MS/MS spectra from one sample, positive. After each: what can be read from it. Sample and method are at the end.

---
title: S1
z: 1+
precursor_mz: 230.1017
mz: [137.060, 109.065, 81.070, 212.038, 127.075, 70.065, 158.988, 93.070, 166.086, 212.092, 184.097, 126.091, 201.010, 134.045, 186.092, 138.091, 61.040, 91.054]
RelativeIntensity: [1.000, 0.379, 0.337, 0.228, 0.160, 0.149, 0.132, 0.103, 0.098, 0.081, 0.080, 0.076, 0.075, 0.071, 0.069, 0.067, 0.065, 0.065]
ann: ["C8H9O2+ (loss of C2H7NO3)", "C7H9O+ (loss of C3H7NO4)", "C6H9+ (loss of C4H7NO5)", null, "C7H11O2+ (loss of C3H5NO3)", "C4H8N+ (loss of C6H8O5)", null, "C7H9+ (loss of C3H7NO5)", "C9H12NO2+ (loss of CH2O2 + H2O)", "C10H14NO4+ (loss of H2O)", "C9H14NO3+ (loss of CH2O2)", "C7H12NO+ (loss of C3H4O4)", null, "C4H8NO4+ (loss of C6H8O)", null, "C8H12NO+ (loss of C2H4O4)", null, "C7H7+ (loss of C3H9NO5)"]
-> A weak lead: FA 8:2;O2 amide of glycine, C10H15NO5, [M+H]+. Retention 1.7 min.

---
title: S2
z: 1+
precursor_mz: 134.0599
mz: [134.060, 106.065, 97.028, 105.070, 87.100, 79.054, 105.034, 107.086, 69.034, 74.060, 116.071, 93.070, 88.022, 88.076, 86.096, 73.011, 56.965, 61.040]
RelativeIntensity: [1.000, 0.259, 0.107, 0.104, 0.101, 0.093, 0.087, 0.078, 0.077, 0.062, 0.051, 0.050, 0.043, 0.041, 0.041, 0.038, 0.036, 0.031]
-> Likely formula C8H7NO ([M+H]+, ion C8H8NO+). Retention 1.8 min.

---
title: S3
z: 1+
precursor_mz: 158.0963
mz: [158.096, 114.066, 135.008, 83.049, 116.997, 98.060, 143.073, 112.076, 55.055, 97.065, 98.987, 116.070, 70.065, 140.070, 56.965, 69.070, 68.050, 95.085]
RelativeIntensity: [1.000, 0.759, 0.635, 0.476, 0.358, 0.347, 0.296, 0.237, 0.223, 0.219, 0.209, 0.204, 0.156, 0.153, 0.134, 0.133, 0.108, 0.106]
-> Tentative composition C11H12N+. Possibly formed in the source. Much of the strong signal is not assigned to this ion. Retention 1.8 min.

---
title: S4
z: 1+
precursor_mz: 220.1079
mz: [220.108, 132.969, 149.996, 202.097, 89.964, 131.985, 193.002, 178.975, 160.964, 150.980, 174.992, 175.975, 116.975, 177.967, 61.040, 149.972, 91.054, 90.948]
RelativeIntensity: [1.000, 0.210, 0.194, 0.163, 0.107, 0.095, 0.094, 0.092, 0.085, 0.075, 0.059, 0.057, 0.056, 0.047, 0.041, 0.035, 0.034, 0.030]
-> Tentative composition C11H14N3O2+. This spectrum alone may not be enough to confirm it. Retention 1.8 min.

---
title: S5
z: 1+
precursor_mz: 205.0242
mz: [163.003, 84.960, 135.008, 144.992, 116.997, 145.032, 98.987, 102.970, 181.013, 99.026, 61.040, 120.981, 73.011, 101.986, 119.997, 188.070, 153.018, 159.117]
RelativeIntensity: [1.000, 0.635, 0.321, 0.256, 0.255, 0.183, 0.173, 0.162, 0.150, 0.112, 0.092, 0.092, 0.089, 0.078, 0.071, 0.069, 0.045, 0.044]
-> Reads as calcium adduct ion (CaC3H9N4O4+). Retention 1.7 min.

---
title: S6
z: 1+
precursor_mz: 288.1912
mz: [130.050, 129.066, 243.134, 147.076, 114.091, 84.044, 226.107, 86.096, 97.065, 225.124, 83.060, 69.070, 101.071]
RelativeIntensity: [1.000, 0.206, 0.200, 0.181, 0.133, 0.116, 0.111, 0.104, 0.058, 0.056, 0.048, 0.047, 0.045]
ann: ["C5H8NO3+ (loss of C8H18N2O)", "C5H9N2O2+ (loss of C8H17NO2)", "C11H19N2O4+ (loss of C2H7N)", "C5H11N2O3+ (loss of C8H15NO)", "C6H12NO+ (loss of C7H14N2O3)", "C4H6NO+", null, "C5H12N+", "C6H9O+ (loss of C7H17N3O3)", "C11H17N2O3+ (loss of C2H9NO)", "C4H7N2+", "C5H9+", "C4H9N2O+ (loss of C9H17NO3)"]
-> Likely the lipid FA 8:1 amide of glutamine (C13H22N2O4, [M+NH4]+). Retention 1.8 min.

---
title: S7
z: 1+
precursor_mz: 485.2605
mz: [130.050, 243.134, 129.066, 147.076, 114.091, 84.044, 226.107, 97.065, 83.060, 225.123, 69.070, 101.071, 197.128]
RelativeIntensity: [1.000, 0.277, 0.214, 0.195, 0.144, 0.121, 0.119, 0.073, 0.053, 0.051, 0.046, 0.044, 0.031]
ann: ["C5H8NO3+", "C11H19N2O4+", "C5H9N2O2+", "C5H11N2O3+", "C6H12NO+", "C4H6NO+", "C11H16NO4+", "C6H9O+", "C4H7N2+", "C11H17N2O3+", "C5H9+", "C4H9N2O+", null]
-> Tentative composition C22H37N4O8+. Retention 1.8 min.

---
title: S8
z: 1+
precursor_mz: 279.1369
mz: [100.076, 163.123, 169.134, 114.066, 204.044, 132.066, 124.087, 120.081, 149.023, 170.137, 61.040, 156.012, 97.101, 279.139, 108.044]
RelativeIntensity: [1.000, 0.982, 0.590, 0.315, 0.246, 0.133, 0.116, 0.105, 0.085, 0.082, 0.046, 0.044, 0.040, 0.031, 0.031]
ann: ["C5H10NO+ (loss of C6H13NO3S)", "C10H15N2+ (loss of CH8O4S)", "C9H17N2O+ (loss of C2H6O3S)", null, null, "C5H10NO3+ (loss of C6H13NOS)", null, "C8H10N+ (loss of C3H13NO4S)", "C8H5O3+ (loss of C3H18N2OS)", null, null, null, "C7H13+ (loss of C4H10N2O4S)", "C11H23N2O4S+ (precursor)", null]
-> Tentative composition C11H23N2O4S+. Another ion of the same compound would help confirm this. Retention 1.7 min.

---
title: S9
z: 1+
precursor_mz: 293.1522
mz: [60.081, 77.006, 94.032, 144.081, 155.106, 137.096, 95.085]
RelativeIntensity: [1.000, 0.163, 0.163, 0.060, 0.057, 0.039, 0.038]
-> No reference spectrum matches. Formula candidates: C12H25N2O4S+ (score 0.77, explains 91%). The first would be C12H24N2O4S as [M+H]+. Assuming C12H25N2O4S+: fragments: 155.106 C9H15O2+, 144.081 C10H10N+, 94.032 C2H8NOS+, 77.006 C2H5OS+, 60.081 C3H10N+. Retention 1.7 min.

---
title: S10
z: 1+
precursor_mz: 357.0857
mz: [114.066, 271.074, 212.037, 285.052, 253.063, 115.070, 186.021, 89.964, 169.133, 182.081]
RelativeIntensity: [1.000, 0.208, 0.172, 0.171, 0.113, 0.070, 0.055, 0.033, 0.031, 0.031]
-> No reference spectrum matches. Formula candidates: C13H17N4O6S+ (score 0.44, explains 86%). By mass alone: 114.066 C4H8N3O+. Retention 1.8 min.

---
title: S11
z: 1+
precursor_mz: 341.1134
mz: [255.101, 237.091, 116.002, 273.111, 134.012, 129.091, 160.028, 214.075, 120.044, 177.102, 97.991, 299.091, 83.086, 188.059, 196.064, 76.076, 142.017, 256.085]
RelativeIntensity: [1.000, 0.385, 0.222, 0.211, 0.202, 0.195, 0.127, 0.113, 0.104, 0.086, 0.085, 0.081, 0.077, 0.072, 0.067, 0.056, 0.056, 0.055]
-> Likely metal adduct ion. Retention 1.7 min.

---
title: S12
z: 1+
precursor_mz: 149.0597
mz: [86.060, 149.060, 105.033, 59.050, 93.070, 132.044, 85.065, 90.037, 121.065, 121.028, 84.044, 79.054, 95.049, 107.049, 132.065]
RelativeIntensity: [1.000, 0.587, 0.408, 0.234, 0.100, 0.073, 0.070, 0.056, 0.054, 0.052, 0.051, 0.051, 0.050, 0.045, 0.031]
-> Composition C9H9O2+; not identified further. Retention 1.8 min.

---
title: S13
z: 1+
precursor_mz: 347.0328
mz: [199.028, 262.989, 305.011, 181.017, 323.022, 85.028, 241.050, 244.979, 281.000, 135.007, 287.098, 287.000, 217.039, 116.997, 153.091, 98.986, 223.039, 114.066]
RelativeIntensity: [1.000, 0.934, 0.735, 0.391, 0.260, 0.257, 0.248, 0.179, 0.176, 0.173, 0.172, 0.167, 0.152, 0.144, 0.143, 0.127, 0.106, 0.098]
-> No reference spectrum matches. Formula: undetermined. By mass alone: 114.066 C4H8N3O+, 85.028 C4H5O2+. Retention 1.7 min.

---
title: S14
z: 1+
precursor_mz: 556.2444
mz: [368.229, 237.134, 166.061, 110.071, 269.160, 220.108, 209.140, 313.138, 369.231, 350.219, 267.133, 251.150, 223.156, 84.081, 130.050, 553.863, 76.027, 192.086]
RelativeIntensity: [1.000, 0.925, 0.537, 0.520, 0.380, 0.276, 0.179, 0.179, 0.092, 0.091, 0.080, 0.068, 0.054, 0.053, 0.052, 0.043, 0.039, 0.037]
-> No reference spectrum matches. Formula: undetermined. By mass alone: 130.050 C5H8NO3+, 110.071 C5H8N3+, 84.081 C5H10N+. Often a marker: 110.071 (histidine immonium); isomers are possible. Retention 1.8 min.

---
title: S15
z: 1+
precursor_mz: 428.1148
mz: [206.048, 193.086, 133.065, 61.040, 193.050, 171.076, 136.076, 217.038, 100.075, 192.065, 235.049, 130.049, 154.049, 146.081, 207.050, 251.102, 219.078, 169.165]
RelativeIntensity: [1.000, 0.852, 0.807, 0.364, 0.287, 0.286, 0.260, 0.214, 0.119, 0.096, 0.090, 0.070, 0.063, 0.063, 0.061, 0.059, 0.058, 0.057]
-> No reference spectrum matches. Formula: undetermined. By mass alone: 171.076 C7H11N2O3+, 146.081 C6H12NO3+, 136.076 C8H10NO+, 130.049 C5H8NO3+. Often a marker: 136.076 (tyrosine immonium); isomers are possible. Retention 1.7 min.

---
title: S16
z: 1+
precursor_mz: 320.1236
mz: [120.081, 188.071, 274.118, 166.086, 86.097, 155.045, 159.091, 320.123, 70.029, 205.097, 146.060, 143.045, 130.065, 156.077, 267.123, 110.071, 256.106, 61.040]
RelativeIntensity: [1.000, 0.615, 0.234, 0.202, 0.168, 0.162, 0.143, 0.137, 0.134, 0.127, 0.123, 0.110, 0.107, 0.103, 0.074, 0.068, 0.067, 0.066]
ann: ["C8H10N+", "C11H10NO2+ (loss of C4H8N2O3)", "C14H16N3O3+ (loss of CH2O2)", "C9H12NO2+ (loss of C6H6N2O3)", "C5H12N+", "C6H7N2O3+ (loss of C9H11NO2)", "C10H11N2+ (loss of C5H7NO5)", "C15H18N3O5+ (precursor)", "C3H4NO+", "C11H13N2O2+ (loss of C4H5NO3)", "C9H8NO+ (loss of C6H10N2O4)", "C5H7N2O3+ (loss of C10H11NO2)", "C9H8N+ (loss of C6H10N2O5)", "C6H10N3O2+ (loss of C9H8O3)", null, "C5H8N3+", null, null]
-> Tentatively aspartyltryptophan, NC(CC(=O)O)C(=O)NC(Cc1c[nH]c2ccccc12)C(=O)O or a related isomer (C15H17N3O5, [M+H]+). Likely class: Carboxylic acids and derivatives. Retention 1.9 min.
Chance of each structure for C15H17N3O5 [M+H]+: aspartyltryptophan, NC(CC(=O)O)C(=O)NC(Cc1c[nH]c2ccccc12)C(=O)O, p=0.12; something else, p=0.88

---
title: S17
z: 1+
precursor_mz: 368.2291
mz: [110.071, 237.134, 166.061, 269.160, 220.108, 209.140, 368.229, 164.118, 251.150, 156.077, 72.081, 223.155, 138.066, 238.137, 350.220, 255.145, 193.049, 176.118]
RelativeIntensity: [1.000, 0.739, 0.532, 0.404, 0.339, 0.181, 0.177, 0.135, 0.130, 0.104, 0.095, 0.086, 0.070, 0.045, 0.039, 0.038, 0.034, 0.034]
ann: ["C5H8N3+", "C11H17N4O2+ (loss of C6H13NO2)", "C7H8N3O2+", "C12H21N4O3+ (loss of C5H9NO)", "C11H14N3O2+ (loss of C6H16N2O2)", "C10H17N4O+ (loss of C7H13NO3)", "C17H30N5O4+ (precursor)", "C9H14N3+", "C12H19N4O2+ (loss of C5H11NO2)", "C6H10N3O2+", "C4H10N+", "C11H19N4O+ (loss of C6H11NO3)", "C6H8N3O+", null, null, null, null, null]
-> Tentatively CC(C)CC(NC(=O)C(Cc1cnc[nH]1)NC(=O)C(N)C(C)C)C(=O)O or a related isomer (C17H29N5O4, [M+H]+). Likely class: Polypeptides. Retention 1.8 min.
Chance of each structure for C17H29N5O4 [M+H]+: CCC(C)C(NC(=O)C(Cc1cnc[nH]1)NC(=O)C(N)C(C)C)C(=O)O, p=0.12; CC(C)CC(NC(=O)C(Cc1cnc[nH]1)NC(=O)C(N)C(C)C)C(=O)O, p=0.12; something else, p=0.76

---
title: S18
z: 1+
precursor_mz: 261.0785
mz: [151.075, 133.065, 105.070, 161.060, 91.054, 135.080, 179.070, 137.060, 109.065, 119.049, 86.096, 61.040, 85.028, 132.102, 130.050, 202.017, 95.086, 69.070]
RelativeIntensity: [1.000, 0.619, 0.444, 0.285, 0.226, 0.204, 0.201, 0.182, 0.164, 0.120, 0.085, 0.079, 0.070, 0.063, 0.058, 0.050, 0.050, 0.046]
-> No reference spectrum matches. Formula candidates: C11H17O5S+ (score 0.25, explains 84%). By mass alone: 135.080 C9H11O+, 109.065 C7H9O+, 105.070 C8H9+, 91.054 C7H7+, 85.028 C4H5O2+. Often a marker: 91.054 (benzyl or tropylium); isomers are possible. Retention 1.7 min.

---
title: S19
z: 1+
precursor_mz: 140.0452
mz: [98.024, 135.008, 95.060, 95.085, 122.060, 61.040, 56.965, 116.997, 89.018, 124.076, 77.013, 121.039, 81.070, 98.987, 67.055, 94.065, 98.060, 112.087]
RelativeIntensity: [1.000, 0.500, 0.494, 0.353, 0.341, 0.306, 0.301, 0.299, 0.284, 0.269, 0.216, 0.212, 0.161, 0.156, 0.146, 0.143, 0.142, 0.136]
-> Tentative composition C5H6N3O2+. Another ion of the same compound would help confirm this. Much of the strong signal is not assigned to this ion. Retention 1.7 min.

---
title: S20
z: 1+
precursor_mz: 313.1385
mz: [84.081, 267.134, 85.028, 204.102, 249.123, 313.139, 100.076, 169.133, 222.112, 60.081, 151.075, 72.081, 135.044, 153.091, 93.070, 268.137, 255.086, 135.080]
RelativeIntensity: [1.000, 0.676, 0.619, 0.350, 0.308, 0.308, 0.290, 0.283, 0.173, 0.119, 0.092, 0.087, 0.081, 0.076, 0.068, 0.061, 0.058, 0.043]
ann: ["C5H10N+", "C13H19N2O4+ (loss of CH2O2)", "C4H5O2+", "C12H14NO2+ (loss of C2H7NO4)", "C13H17N2O3+ (loss of CH2O2 + H2O)", "C14H21N2O6+ (precursor)", "C5H10NO+", "C9H17N2O+ (loss of C5H4O5)", "C12H16NO3+ (loss of C2H5NO3)", "C3H10N+", "C9H11O2+ (loss of C5H10N2O4)", "C4H10N+", "C8H7O2+ (loss of C6H14N2O4)", "C9H13O2+ (loss of C5H8N2O4)", "C7H9+", null, "C12H15O6+ (loss of C2H6N2)", "C9H11O+ (loss of C5H10N2O5)"]
-> Tentative composition C14H21N2O6+. This scan alone may not settle the call. Retention 1.8 min.

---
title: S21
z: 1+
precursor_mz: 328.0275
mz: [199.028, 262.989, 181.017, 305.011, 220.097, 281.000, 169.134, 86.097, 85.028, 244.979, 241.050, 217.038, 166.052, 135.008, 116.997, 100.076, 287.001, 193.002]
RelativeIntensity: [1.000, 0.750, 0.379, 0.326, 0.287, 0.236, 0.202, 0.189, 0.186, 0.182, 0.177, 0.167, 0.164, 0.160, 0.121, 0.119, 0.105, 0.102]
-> Likely metal adduct ion. Retention 1.9 min.

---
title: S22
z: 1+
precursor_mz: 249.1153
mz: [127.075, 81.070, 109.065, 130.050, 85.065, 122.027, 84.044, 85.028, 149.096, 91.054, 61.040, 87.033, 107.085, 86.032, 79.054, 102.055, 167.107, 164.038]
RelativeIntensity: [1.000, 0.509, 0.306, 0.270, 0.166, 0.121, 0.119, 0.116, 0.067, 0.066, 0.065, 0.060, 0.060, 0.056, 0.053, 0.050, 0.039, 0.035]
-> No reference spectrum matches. Formula: undetermined. By mass alone: 127.075 C7H11O2+, 107.085 C8H11+, 91.054 C7H7+, 85.065 C5H9O+, 85.028 C4H5O2+, 81.070 C6H9+, 79.054 C6H7+. Retention 1.8 min.

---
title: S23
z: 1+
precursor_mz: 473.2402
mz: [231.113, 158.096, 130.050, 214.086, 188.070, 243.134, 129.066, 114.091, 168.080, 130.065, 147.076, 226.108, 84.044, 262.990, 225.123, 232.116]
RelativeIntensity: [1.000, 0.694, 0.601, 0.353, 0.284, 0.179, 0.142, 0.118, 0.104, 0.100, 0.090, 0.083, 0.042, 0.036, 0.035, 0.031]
ann: ["C13H15N2O2+", "C11H12N+", "C5H8NO3+", "C13H12NO2+", "C11H10NO2+", "C11H19N2O4+", "C5H9N2O2+", "C6H12NO+", "C12H10N+", "C9H8N+", "C5H11N2O3+", "C11H16NO4+", "C4H6NO+", null, null, null]
-> Tentative composition C24H33N4O6+. Retention 1.9 min.

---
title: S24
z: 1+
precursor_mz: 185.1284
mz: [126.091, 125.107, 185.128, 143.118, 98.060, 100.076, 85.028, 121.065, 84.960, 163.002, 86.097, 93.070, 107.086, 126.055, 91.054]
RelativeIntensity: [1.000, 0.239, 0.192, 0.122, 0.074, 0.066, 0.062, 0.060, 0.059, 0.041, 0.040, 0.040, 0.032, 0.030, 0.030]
ann: ["C7H12NO+ (loss of C2H5NO)", "C7H13N2+ (loss of C2H4O2)", "C9H17N2O2+ (precursor)", "C7H15N2O+ (loss of C2H2O)", "C5H8NO+ (loss of C4H9NO)", "C5H10NO+ (loss of C4H7NO)", "C4H5O2+ (loss of C5H12N2)", "C8H9O+ (loss of CH8N2O)", null, null, "C5H12N+ (loss of C4H5NO2)", "C7H9+ (loss of C2H8N2O2)", null, null, null]
-> Likely formula C9H16N2O2 ([M+H]+, ion C9H17N2O2+). Retention 1.7 min.
Chance of each structure for C9H16N2O2 [M+H]+: N-[3-(2-oxopyrrolidin-1-yl)propyl]acetamide, CC(=O)NCCCN1CCCC1=O, p=0.37; something else, p=0.63

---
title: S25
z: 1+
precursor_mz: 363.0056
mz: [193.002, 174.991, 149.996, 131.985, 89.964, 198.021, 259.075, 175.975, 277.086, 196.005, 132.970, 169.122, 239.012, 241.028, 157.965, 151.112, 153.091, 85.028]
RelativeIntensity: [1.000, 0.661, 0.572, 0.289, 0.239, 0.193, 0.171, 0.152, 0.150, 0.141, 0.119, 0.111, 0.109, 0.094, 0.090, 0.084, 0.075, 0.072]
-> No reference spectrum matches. Formula: undetermined. By mass alone: 151.112 C10H15O+, 85.028 C4H5O2+. Retention 1.8 min.

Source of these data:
Species: Homo sapiens
Acquired on: Q Exactive
Run details: method: C18 RP-UHPLC, positive mode, Q Exactive; material: urine
Project: IIN - Seed Urine Data
Repository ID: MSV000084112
